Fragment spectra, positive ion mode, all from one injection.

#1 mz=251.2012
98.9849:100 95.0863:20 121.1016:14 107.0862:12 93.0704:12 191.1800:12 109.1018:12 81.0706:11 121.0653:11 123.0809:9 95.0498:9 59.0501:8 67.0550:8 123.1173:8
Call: Composition C16H27O2+; not identified further. Estimated probability 1.00. Observed at 15.9 min.
Peaks:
- 191.1800 C14H23+ loss of C2H4O2
- 123.1173 C9H15+
- 123.0809 C8H11O+
- 121.1016 C9H13+
- 121.0653 C8H9O+
- 109.1018 C8H13+
- 107.0862 C8H11+
- 95.0863 C7H11+
- 95.0498 C6H7O+
- 93.0704 C7H9+
- 81.0706 C6H9+
- 67.0550 C5H7+
- 59.0501 C3H7O+

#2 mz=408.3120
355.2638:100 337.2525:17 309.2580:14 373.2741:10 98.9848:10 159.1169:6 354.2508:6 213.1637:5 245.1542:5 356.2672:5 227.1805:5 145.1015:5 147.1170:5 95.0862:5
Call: [M+NH4]+ of C24H38O4; a weak lead is 7alpha-hydroxy-3-oxo-5beta-cholan-24-oate, CC(CCC(=O)O)C1CCC2C3C(O)CC4CC(=O)CCC4(C)C3CCC12C or something close to it. Class: Steroids and steroid derivatives. Estimated probability 0.67. Observed at 15.9 min.
Candidates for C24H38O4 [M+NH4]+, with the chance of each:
- Apocholic acid, CC(CCC(=O)O)C1CCC2=C3CCC4CC(O)CCC4(C)C3CC(O)C21C: 0.30
- 7alpha-hydroxy-3-oxo-5beta-cholan-24-oate, CC(CCC(=O)O)C1CCC2C3C(O)CC4CC(=O)CCC4(C)C3CCC12C: 0.12
- other: 0.58
Peaks:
- 373.2741 C24H37O3+ loss of H2O + NH3
- 355.2638 C24H35O2+ loss of 2 H2O + NH3
- 337.2525 C24H33O+ loss of H9NO3
- 309.2580 C23H33+ loss of CH9NO4
- 213.1637 C16H21+
- 159.1169 C12H15+
- 147.1170 C11H15+
- 145.1015 C11H13+
- 95.0862 C7H11+

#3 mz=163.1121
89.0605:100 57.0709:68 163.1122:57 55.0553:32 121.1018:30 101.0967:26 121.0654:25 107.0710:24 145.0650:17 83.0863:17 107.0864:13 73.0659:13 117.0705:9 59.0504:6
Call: Composition C11H15O+; not identified further. Estimated probability 0.97. Observed at 15.7 min.
Peaks:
- 163.1122 C11H15O+ precursor
- 121.1018 C9H13+ loss of C2H2O
- 121.0654 C8H9O+ loss of C3H6
- 117.0705 C9H9+ loss of C2H6O
- 107.0864 C8H11+ loss of C3H4O
- 83.0863 C6H11+ loss of C5H4O
- 73.0659 C4H9O+ loss of C7H6
- 59.0504 C3H7O+
- 57.0709 C4H9+
- 55.0553 C4H7+

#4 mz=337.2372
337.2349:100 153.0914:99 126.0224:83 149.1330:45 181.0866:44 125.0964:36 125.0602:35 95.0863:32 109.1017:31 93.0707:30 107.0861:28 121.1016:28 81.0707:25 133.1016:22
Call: Low-mass fragments fit 149.1330 C11H17+, 133.1016 C10H13+, 121.1016 C9H13+, 109.1017 C8H13+, 107.0861 C8H11+, 95.0863 C7H11+, 93.0707 C7H9+, 81.0707 C6H9+. Formula: undetermined. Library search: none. Observed at 15.7 min.

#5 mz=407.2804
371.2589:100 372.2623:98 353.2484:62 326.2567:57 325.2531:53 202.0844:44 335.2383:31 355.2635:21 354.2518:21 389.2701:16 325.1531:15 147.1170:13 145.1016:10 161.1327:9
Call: C24H39O5+; most likely C24H38O5 as [M+H]+. No structure assigned. Class: Steroids and steroid derivatives. Estimated probability 0.76. Observed at 15.6 min.
Peaks:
- 389.2701 C24H37O4+ loss of H2O
- 371.2589 C24H35O3+ loss of 2 H2O
- 353.2484 C24H33O2+ loss of 3 H2O
- 335.2383 C24H31O+ loss of H8O4
- 325.2531 C23H33O+ loss of CH6O4
- 161.1327 C12H17+
- 147.1170 C11H15+
- 145.1016 C11H13+

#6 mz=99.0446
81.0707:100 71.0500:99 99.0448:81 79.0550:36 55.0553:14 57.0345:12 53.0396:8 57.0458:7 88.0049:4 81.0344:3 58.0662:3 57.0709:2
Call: Composition C5H7O2+; not identified further. Observed at 15.5 min.

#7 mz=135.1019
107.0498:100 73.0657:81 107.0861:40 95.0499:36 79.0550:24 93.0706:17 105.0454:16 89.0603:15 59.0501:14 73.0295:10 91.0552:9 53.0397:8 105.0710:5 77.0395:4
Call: Composition C6H15O3+; not identified further. Observed at 15.6 min.

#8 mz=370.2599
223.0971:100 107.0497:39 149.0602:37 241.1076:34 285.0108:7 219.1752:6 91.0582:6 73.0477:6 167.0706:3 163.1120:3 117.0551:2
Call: Composition C20H36NO5+; not identified further. Estimated probability 0.98. Observed at 15.5 min.
Peaks:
- 241.1076 C12H17O5+
- 219.1752 C15H23O+
- 149.0602 C9H9O2+
- 107.0497 C7H7O+

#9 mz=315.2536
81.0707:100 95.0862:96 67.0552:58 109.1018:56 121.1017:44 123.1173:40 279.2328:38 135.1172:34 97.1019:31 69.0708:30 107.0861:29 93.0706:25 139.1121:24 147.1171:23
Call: Tentatively the lipid FA 18:1;O2 (C18H34O4, [M+H]+). Estimated probability 0.54. Observed at 15.8 min.
Peaks:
- 279.2328 C18H31O2+ loss of 2 H2O
- 147.1171 C11H15+
- 139.1121 C9H15O+
- 135.1172 C10H15+
- 123.1173 C9H15+
- 121.1017 C9H13+
- 109.1018 C8H13+
- 107.0861 C8H11+
- 97.1019 C7H13+
- 95.0862 C7H11+
- 93.0706 C7H9+
- 81.0707 C6H9+
- 69.0708 C5H9+
- 67.0552 C5H7+

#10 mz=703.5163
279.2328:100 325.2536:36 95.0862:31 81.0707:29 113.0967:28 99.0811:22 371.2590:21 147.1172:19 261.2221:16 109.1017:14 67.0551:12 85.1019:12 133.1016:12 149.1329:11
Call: Ranked ion formulas (unconfirmed): C42H71O8+ (100% of fragment height). Top candidate: [M+H]+ of C42H70O8. If C42H71O8+: assigned ions: 371.2590 C24H35O3+, 325.2536 C23H33O+, 279.2328 C18H31O2+, 261.2221 C18H29O+, 149.1329 C11H17+, 147.1172 C11H15+, 133.1016 C10H13+, 113.0967 C7H13O+, 109.1017 C8H13+, 99.0811 C6H11O+, 95.0862 C7H11+, 85.1019 C6H13+, 81.0707 C6H9+, 67.0551 C5H7+. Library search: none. Observed at 15.7 min.

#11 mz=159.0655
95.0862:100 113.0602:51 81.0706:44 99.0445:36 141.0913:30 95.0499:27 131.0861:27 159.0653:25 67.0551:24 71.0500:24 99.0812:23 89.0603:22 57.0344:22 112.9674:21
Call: Composition C7H11O4+; not identified further. Estimated probability 0.99. Observed at 15.6 min.
Peaks:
- 159.0653 C7H11O4+ precursor
- 113.0602 C6H9O2+ loss of CH2O2
- 99.0445 C5H7O2+ loss of C2H4O2
- 95.0499 C6H7O+ loss of CH2O2 + H2O
- 89.0603 C4H9O2+ loss of C3H2O2
- 81.0706 C6H9+ loss of CH2O4
- 71.0500 C4H7O+ loss of C3H4O3
- 67.0551 C5H7+ loss of C2H4O4
- 57.0344 C3H5O+

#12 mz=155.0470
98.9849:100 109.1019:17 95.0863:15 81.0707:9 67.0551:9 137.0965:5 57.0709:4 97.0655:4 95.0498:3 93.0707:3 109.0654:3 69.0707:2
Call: Losses from the precursor: C4H8 to 98.9849. Low-mass fragments fit 67.0551 C5H7+. Ranked ion formulas (unconfirmed): C4H12O4P+ (35% of fragment height). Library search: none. Observed at 15.7 min.

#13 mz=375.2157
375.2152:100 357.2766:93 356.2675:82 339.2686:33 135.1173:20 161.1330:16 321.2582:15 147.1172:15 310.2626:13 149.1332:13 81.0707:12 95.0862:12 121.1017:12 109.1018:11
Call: Composition C20H32NaO5+; not identified further. This ion alone may not settle the call. Observed at 15.5 min.

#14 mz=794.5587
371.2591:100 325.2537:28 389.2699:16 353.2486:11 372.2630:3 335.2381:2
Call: [2M+NH4]+ of C24H36O4; best candidate, uncertain: 3,12-Diketocholanic acid, CC(CCC(=O)O)C1CCC2C3CCC4CC(=O)CCC4(C)C3CC(=O)C12C. Class: Steroids and steroid derivatives. This ion alone may not settle the call. Estimated probability 0.63. Observed at 15.7 min.
Peaks:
- 389.2699 C24H37O4+
- 371.2591 C24H35O3+
- 353.2486 C24H33O2+
- 325.2537 C23H33O+

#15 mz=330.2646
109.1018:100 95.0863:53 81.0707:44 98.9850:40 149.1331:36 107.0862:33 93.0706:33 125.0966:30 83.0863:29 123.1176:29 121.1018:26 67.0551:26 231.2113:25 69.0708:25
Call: Composition C18H36NO4+; not identified further. A better scan would help confirm this. Estimated probability 0.98. Observed at 15.8 min.
Peaks:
- 231.2113 C17H27+ loss of CH9NO4
- 149.1331 C11H17+
- 125.0966 C8H13O+
- 123.1176 C9H15+
- 121.1018 C9H13+
- 109.1018 C8H13+
- 107.0862 C8H11+
- 95.0863 C7H11+
- 93.0706 C7H9+
- 83.0863 C6H11+
- 81.0707 C6H9+
- 69.0708 C5H9+
- 67.0551 C5H7+

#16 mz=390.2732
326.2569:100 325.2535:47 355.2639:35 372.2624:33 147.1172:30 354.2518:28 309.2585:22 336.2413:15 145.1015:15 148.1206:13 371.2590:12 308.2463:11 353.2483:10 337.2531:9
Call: Composition C24H37O4+; not identified further. The selected precursor is its M+1 isotope peak. Observed at 15.6 min.

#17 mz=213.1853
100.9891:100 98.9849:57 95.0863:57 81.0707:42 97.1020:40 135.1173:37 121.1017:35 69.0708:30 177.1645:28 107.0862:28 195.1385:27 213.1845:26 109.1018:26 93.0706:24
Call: C13H25O2+; most likely C13H24O2 as [M+H]+. No structure assigned. Estimated probability 0.83. Observed at 15.7 min.
Peaks:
- 213.1845 C13H25O2+ precursor
- 177.1645 C13H21+ loss of 2 H2O
- 135.1173 C10H15+ loss of C3H10O2
- 109.1018 C8H13+
- 107.0862 C8H11+
- 97.1020 C7H13+
- 95.0863 C7H11+
- 93.0706 C7H9+
- 81.0707 C6H9+
- 69.0708 C5H9+

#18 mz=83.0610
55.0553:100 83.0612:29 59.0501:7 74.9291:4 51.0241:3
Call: Tentative composition C4H7N2+. Observed at 15.7 min.

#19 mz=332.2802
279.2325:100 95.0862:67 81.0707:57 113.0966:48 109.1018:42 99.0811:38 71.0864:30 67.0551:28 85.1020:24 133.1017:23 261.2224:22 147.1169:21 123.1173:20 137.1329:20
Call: C18H38NO4+; most likely C18H34O4 as [M+NH4]+. No structure assigned. Estimated probability 0.98. Observed at 15.7 min.
Peaks:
- 279.2325 C18H31O2+ loss of 2 H2O + NH3
- 261.2224 C18H29O+ loss of H9NO3
- 147.1169 C11H15+
- 137.1329 C10H17+
- 133.1017 C10H13+
- 123.1173 C9H15+
- 113.0966 C7H13O+
- 109.1018 C8H13+
- 99.0811 C6H11O+
- 95.0862 C7H11+
- 85.1020 C6H13+
- 81.0707 C6H9+
- 71.0864 C5H11+
- 67.0551 C5H7+

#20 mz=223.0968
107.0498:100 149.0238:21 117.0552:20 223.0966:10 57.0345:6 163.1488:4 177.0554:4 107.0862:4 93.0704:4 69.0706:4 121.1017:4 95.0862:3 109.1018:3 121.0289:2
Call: C12H15O4+; most likely C12H14O4 as [M+H]+. No structure assigned. Estimated probability 0.89. Observed at 15.5 min.
Peaks:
- 223.0966 C12H15O4+ precursor
- 177.0554 C10H9O3+ loss of C2H6O
- 149.0238 C8H5O3+ loss of C4H10O
- 117.0552 C5H9O3+
- 107.0498 C7H7O+
- 57.0345 C3H5O+

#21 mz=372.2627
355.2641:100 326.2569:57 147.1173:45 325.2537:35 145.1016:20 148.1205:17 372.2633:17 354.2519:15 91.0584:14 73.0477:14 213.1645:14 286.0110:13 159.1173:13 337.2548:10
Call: Tentative composition C24H35O3+. The selected precursor is its M+1 isotope peak. Observed at 15.7 min.

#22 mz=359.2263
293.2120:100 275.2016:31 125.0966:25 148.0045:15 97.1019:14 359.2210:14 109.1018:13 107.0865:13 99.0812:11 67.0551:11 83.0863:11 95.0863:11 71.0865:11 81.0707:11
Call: Low-mass fragments fit 109.1018 C8H13+, 107.0865 C8H11+, 99.0812 C6H11O+, 97.1019 C7H13+, 95.0863 C7H11+, 83.0863 C6H11+, 81.0707 C6H9+, 71.0865 C5H11+, 67.0551 C5H7+. Ranked ion formulas (unconfirmed): C19H35O4S+ (91% of fragment height). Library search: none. Observed at 15.8 min.

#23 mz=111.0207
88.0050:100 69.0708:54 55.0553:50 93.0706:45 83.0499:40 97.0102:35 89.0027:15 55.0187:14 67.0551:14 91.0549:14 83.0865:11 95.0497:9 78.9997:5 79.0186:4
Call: Low-mass fragments fit 55.0187 C3H3O+. Formula: undetermined. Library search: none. Observed at 15.6 min.

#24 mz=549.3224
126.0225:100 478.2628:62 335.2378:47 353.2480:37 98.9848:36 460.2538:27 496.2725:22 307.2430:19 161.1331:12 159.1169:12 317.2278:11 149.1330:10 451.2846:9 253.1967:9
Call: Tentative composition C26H49N2O8S+. This ion alone may not settle the call. Estimated probability 0.73. Observed at 15.9 min.
Peaks:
- 478.2628 C26H40NO5S+ loss of H9NO3
- 460.2538 C26H38NO4S+ loss of H11NO4
- 317.2278 C16H33N2O2S+
- 253.1967 C19H25+
- 161.1331 C12H17+
- 159.1169 C12H15+
- 149.1330 C11H17+
- 126.0225 C2H8NO3S+

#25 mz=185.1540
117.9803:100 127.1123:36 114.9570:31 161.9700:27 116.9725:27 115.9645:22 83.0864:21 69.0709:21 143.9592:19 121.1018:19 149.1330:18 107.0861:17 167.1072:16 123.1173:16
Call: C11H21O2+; most likely C11H20O2 as [M+H]+. No structure assigned. Some main peaks are unassigned, so the spectrum may be mixed. Observed at 15.8 min.

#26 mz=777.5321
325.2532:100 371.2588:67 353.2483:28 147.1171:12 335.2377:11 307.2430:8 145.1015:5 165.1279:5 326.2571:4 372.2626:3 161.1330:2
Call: Tentative composition C48H73O8+. Estimated probability 0.90. Observed at 15.7 min.
Peaks:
- 371.2588 C24H35O3+
- 353.2483 C24H33O2+
- 335.2377 C24H31O+
- 325.2532 C23H33O+
- 307.2430 C23H31+
- 165.1279 C11H17O+
- 147.1171 C11H15+
- 145.1015 C11H13+

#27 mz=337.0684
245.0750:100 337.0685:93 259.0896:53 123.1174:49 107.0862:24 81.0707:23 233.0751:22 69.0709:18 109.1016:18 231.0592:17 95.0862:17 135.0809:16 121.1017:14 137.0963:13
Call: Low-mass fragments fit 123.1174 C9H15+, 121.1017 C9H13+, 109.1016 C8H13+, 107.0862 C8H11+, 95.0862 C7H11+, 81.0707 C6H9+, 69.0709 C5H9+. Formula: undetermined. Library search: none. Observed at 15.5 min.

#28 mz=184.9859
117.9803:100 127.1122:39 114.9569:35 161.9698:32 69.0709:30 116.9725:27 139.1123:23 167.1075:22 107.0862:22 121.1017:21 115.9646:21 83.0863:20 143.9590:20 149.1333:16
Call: Formula: undetermined. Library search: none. Observed at 15.8 min.

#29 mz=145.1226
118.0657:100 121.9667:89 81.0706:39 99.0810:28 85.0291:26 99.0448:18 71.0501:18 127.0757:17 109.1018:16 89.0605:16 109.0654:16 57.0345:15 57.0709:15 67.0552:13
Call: C8H17O2+; most likely C8H16O2 as [M+H]+. No structure assigned. Some main peaks are unassigned, so the spectrum may be mixed. Observed at 15.6 min.

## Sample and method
Sample origin: Mus musculus
MS platform: Q-Exactive
Preparation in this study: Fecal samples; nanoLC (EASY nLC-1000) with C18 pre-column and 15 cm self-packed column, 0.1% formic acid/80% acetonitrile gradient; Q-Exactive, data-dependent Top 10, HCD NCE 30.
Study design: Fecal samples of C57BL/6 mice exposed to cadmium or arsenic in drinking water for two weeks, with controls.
Time: 2 weeks exposure
Medium: drinking water
Material: feces
Method: nanoLC Q-Exactive positive DDA
Strain: C57BL/6
Dataset: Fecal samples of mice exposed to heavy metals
